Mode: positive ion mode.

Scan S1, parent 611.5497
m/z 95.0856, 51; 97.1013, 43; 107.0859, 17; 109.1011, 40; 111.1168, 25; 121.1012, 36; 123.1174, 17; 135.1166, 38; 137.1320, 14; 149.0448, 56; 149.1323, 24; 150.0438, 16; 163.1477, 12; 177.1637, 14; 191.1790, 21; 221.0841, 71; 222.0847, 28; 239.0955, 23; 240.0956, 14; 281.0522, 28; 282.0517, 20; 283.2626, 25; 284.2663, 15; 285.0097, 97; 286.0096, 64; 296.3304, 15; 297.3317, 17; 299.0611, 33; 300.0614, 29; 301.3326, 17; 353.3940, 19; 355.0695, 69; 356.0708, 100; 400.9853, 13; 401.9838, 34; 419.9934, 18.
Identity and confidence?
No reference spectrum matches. No confident formula. Small ions: 149.1323 C11H17+, 137.1320 C10H17+, 135.1166 C10H15+, 123.1174 C9H15+, 121.1012 C9H13+, 111.1168 C8H15+, 109.1011 C8H13+, 107.0859 C8H11+, 97.1013 C7H13+, 95.0856 C7H11+. Retention time: 67.9 min.

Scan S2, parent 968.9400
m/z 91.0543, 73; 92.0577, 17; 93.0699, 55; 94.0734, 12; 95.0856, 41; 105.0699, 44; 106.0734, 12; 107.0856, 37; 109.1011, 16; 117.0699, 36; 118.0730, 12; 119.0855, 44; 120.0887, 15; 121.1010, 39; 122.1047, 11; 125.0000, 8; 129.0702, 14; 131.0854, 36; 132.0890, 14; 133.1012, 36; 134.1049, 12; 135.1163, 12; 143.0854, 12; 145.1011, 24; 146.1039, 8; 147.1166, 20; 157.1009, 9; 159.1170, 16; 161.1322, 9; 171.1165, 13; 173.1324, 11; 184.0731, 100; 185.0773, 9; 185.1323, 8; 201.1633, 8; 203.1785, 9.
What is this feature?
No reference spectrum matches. No confident formula. Small ions: 173.1324 C13H17+, 161.1322 C12H17+, 159.1170 C12H15+, 157.1009 C12H13+, 147.1166 C11H15+, 145.1011 C11H13+, 143.0854 C11H11+, 133.1012 C10H13+, 131.0854 C10H11+, 129.0702 C10H9+, 121.1010 C9H13+, 119.0855 C9H11+, 117.0699 C9H9+, 109.1011 C8H13+, 107.0856 C8H11+, 105.0699 C8H9+, 95.0856 C7H11+, 93.0699 C7H9+, 91.0543 C7H7+. Commonly read as 91.0543 (benzyl or tropylium), though other structures fit. Retention time: 68.0 min.

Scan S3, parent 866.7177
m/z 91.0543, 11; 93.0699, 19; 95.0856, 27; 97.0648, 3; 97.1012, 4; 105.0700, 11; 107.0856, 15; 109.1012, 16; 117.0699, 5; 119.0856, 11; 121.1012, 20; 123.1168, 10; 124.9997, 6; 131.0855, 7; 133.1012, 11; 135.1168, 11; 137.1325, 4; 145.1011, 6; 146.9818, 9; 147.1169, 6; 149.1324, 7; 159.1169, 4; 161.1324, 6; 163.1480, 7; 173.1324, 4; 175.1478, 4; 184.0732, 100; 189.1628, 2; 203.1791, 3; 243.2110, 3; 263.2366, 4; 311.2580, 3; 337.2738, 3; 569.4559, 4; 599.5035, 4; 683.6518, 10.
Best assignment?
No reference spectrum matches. No confident formula. Small ions: 163.1480 C12H19+, 161.1324 C12H17+, 149.1324 C11H17+, 147.1169 C11H15+, 145.1011 C11H13+, 135.1168 C10H15+, 133.1012 C10H13+, 131.0855 C10H11+, 123.1168 C9H15+, 121.1012 C9H13+, 119.0856 C9H11+, 117.0699 C9H9+, 109.1012 C8H13+, 107.0856 C8H11+, 105.0700 C8H9+, 95.0856 C7H11+, 93.0699 C7H9+, 91.0543 C7H7+. Retention time: 68.1 min.

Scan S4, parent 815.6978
m/z 184.1129, 100 (C13H14N+); 185.1030, 14; 517.5653, 3; 519.5565, 12; 521.5705, 3; 545.5931, 9; 547.5869, 6; 571.5834, 7 (C40H75O+); 573.6226, 5; 599.6461, 9 (C43H83+); 601.6777, 3; 631.8608, 2; 675.8375, 4; 781.9312, 4; 798.0918, 2; 798.8694, 25; 799.8650, 39.
What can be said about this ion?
Best ion formula, uncertain: C47H96N2O6P+. Retention time: 68.1 min.

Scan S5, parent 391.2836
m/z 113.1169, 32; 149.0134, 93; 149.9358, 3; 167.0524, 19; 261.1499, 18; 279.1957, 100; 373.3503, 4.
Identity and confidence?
Likely formula C24H38O4 ([M+H]+, ion C24H39O4+). Some main peaks are unassigned, so the spectrum may be mixed. Retention time: 68.2 min.

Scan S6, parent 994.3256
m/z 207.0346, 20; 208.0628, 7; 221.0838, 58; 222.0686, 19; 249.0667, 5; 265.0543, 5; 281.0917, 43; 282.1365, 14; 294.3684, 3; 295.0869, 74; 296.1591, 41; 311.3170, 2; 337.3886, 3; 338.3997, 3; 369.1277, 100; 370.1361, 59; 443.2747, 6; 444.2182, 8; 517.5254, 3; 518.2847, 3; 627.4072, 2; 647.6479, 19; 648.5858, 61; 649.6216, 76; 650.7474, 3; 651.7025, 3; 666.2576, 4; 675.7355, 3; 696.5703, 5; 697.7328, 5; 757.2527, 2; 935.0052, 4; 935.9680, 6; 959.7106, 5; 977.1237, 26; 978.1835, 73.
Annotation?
Reads as siloxane background ion. A better scan would help confirm this. Retention time: 68.2 min.

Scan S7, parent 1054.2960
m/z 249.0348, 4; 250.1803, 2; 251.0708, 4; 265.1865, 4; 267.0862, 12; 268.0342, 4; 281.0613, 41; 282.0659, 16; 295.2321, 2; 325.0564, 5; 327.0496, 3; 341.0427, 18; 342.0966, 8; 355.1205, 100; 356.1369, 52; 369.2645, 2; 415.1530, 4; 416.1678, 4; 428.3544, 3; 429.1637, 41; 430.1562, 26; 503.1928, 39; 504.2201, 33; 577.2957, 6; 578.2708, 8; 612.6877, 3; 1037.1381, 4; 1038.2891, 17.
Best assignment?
Reads as siloxane background ion. A better scan would help confirm this. Retention time: 68.2 min.

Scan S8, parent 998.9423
m/z 369.3147, 5 (C26H41O+); 648.7640, 5; 669.6705, 56; 670.7200, 100 (C47H92N+); 671.6725, 25 (C46H87O2+); 673.3273, 4; 693.6630, 42; 694.6463, 93; 695.6499, 31; 717.6486, 7; 718.7389, 18 (C48H96NO2+); 719.7440, 6; 938.9576, 8; 981.1279, 38; 982.0741, 6.
Which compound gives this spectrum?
Best ion formula, uncertain: C65H124NO5+. A better scan would help confirm this. Retention time: 68.3 min.

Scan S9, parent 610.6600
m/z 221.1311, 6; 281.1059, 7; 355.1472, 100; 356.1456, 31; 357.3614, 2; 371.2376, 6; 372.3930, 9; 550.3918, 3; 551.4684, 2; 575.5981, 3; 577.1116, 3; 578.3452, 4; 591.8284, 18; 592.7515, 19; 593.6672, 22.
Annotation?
Reads as siloxane background ion. A better scan would help confirm this. Retention time: 68.5 min.

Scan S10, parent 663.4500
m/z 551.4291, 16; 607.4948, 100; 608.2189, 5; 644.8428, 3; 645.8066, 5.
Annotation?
Ion formula C42H64O4P+; adduct and structure open. A better scan would help confirm this. Some main peaks are unassigned, so the spectrum may be mixed. Retention time: 68.7 min.

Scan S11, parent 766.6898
m/z 465.4229, 3; 467.5044, 46; 481.5415, 2; 493.5367, 51 (C34H69O+); 495.5349, 100; 507.5355, 5; 509.5476, 9; 521.5797, 71; 523.5850, 28 (C36H75O+); 535.5369, 2; 549.5982, 36 (C38H77O+); 551.6208, 3; 577.6418, 27; 586.8182, 2; 605.7778, 2; 625.6089, 19 (C40H81O4+); 749.0081, 6; 749.7762, 19.
Best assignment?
Ion formula C47H92NO6+; adduct and structure open. Likely class: Glycerolipids. A better scan would help confirm this. Retention time: 68.7 min.

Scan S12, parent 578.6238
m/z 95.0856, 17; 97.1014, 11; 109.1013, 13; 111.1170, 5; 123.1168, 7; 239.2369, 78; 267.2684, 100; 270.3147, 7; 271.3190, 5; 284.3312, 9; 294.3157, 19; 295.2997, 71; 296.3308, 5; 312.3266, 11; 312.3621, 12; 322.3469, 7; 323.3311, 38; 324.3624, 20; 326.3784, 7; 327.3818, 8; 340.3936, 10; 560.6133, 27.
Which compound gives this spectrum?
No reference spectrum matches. Tentative formulas, best first: C39H80NO+ (score 0.82, explains 97%). Top candidate: [M+H]+ of C39H79NO. Under C39H80NO+: main product ions: 560.6133 C39H78N+, 340.3936 C23H50N+, 326.3784 C22H48N+, 324.3624 C22H46N+, 323.3311 C22H43O+, 322.3469 C22H44N+, 312.3621 C21H46N+, 312.3266 C20H42NO+, 296.3308 C20H42N+, 295.2997 C20H39O+, 294.3157 C20H40N+, 284.3312 C19H42N+, 270.3147 C18H40N+, 267.2684 C18H35O+, 239.2369 C16H31O+, 123.1168 C9H15+, 111.1170 C8H15+, 109.1013 C8H13+, 97.1014 C7H13+, 95.0856 C7H11+. Losses from the precursor: H2O to 560.6133. Retention time: 68.9 min.

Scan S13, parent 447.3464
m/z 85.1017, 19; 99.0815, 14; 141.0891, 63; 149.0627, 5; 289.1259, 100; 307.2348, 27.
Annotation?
Likely formula C28H46O4 ([M+H]+, ion C28H47O4+). Some main peaks are unassigned, so the spectrum may be mixed. Retention time: 69.1 min.

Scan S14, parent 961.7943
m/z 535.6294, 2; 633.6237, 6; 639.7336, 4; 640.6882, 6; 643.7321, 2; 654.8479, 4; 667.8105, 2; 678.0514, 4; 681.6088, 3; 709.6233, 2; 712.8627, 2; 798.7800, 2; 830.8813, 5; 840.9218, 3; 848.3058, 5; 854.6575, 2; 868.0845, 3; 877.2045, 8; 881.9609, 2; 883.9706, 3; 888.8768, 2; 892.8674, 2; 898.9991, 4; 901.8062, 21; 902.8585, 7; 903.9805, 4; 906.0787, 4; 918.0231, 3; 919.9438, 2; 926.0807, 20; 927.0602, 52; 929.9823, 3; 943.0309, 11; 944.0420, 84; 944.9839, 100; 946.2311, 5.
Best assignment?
Best ion formula, uncertain: C61H105N2O6+. Another ion of the same compound would help confirm this. Some main peaks are unassigned, so the spectrum may be mixed. Retention time: 69.1 min.

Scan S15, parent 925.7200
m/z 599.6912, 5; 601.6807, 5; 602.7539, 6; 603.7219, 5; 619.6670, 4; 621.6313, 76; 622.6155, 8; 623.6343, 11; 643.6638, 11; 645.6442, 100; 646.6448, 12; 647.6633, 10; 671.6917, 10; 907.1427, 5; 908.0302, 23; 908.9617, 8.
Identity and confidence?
Ion formula C59H98NaO6+; adduct and structure open. A better scan would help confirm this. Retention time: 69.2 min.

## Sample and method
Species: Mus musculus; MERS coronavirus
Acquired on: LTQ Orbitrap Velos
This injection: time: day 7; treatment: icMERS-CoV MA1 infection, 5x10^6 pfu; dose: 5x10^6 pfu; method: lipidomics LC-MS/MS positive mode, LTQ Orbitrap Velos, HSS T3; material: lung; strain: C57BL/6J-hDPP4
Project: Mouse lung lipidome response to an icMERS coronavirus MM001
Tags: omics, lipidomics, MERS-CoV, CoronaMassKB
